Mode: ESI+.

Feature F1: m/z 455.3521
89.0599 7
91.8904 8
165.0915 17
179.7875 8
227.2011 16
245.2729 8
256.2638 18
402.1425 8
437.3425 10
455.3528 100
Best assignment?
Tentative composition C30H47O3+. Estimated probability 0.86. Retention time: 6.7 min.
Candidates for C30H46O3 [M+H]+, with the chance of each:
- CC(C)C1=C2C3CCC4C5(C)CCC(O)C(C)(C)C5CCC4(C)C3(C)CCC2(C=O)CC1=O (0.13)
- CCC(C)=CCCC(C)=CCCC(C)=CCCC(C)(O)CCC1=C(C)C(=O)C(C)=C(C)C1=O (0.03)
- other (0.84)
Assigned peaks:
- 455.3528 precursor
- 437.3425 C30H45O2+ (H2O lost)
- 227.2011 C14H27O2+
- 165.0915 C10H13O2+

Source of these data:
Organism or sample type: Homo sapiens
Acquired on: Q Exactive
Study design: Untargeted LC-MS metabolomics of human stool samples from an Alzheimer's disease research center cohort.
Material: stool
Project: U19 Stanford ADRC Samples
Keywords: metabolomics, stool samples
Repository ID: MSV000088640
